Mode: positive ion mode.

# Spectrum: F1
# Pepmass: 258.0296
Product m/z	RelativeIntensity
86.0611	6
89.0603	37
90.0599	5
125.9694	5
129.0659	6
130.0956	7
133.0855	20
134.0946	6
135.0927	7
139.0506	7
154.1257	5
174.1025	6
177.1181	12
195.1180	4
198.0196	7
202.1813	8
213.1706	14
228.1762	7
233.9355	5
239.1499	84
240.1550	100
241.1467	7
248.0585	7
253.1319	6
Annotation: Low-mass fragments fit 89.0603 C4H9O2+, 86.0611 C4H8NO+. Often a marker: 89.0603 (polyethylene glycol unit); isomers are possible. No formula scored well. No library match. It comes off at 111 s.

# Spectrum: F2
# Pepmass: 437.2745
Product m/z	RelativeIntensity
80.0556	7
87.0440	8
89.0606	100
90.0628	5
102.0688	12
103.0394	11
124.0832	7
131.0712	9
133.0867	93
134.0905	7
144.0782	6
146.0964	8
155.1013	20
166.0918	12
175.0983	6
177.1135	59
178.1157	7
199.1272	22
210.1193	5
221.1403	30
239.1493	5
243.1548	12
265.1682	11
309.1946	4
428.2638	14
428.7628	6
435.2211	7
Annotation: Low-mass fragments fit 103.0394 C4H7O3+, 89.0606 C4H9O2+, 87.0440 C4H7O2+. Often a marker: 89.0606 (polyethylene glycol unit); isomers are possible. No formula scored well. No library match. It comes off at 197 s.

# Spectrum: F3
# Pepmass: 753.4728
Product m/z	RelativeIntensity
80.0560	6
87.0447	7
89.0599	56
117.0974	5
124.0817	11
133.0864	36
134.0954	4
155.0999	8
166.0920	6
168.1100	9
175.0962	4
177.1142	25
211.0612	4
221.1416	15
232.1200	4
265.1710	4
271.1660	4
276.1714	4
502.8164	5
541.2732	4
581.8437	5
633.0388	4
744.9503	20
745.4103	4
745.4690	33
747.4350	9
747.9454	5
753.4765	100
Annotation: Low-mass fragments fit 89.0599 C4H9O2+, 87.0447 C4H7O2+. Often a marker: 89.0599 (polyethylene glycol unit); isomers are possible. No formula scored well. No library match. It comes off at 225 s.

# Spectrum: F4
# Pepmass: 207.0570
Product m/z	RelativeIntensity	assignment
152.0480	8
179.0620	99	C12H7N2+ loss of CO
180.0635	9
197.0724	11
207.0555	100	C13H7N2O+ precursor
Annotation: The ion is C13H7N2O+. A better scan would help confirm this. Estimated probability 0.97. It comes off at 234 s.
Candidates for C13H8N2O2 [M+H-H2O]+, with the chance of each: phenazine-1-carboxylic acid, O=C(O)c1cccc2nc3ccccc3nc12 (30%); other (70%)

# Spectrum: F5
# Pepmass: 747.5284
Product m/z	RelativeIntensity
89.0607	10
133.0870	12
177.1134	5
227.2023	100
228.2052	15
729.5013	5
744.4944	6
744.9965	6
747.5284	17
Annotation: Best ion formula, uncertain: C36H76NO14+. What was isolated is the M+1 isotope of that ion. Estimated probability 0.69. It comes off at 372 s.

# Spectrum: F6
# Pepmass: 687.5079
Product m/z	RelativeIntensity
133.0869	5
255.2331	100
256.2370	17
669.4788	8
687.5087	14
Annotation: Best ion formula, uncertain: C35H73O12+. What was isolated is the M+2 isotope of that ion. Estimated probability 0.59. It comes off at 410 s.

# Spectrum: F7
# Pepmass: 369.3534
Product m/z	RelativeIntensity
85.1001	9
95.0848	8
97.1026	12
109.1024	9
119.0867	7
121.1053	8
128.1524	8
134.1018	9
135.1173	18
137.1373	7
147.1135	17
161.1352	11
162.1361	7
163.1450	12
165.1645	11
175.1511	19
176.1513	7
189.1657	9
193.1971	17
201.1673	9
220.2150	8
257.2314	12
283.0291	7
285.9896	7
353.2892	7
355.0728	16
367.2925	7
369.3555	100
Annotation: Best ion formula, uncertain: C27H45+. It comes off at 461 s.

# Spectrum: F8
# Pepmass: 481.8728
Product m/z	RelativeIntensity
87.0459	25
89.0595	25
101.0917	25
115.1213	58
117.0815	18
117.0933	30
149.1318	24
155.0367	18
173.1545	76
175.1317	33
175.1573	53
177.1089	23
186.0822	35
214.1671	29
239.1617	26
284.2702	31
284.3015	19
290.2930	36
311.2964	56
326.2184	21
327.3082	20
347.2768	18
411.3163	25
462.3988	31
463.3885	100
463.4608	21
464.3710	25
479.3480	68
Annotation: Low-mass fragments fit 89.0595 C4H9O2+, 87.0459 C4H7O2+. Often a marker: 89.0595 (polyethylene glycol unit); isomers are possible. No formula scored well. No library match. It comes off at 480 s.

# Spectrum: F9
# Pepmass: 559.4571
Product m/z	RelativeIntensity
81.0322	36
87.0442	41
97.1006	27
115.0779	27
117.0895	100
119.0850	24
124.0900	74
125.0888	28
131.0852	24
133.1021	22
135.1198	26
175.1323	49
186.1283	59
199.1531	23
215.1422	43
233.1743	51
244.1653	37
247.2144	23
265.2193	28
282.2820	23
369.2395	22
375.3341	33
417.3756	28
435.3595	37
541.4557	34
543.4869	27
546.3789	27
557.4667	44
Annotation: Best ion formula, uncertain: C32H63O7+. A better scan would help confirm this. It comes off at 538 s.

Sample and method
Sample origin: Homo sapiens
Mass spectrometer: maXis
Study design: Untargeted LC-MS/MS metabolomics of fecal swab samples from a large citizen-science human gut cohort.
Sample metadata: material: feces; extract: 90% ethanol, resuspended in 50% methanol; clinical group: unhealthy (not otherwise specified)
Project: AmericanGut3K dataset
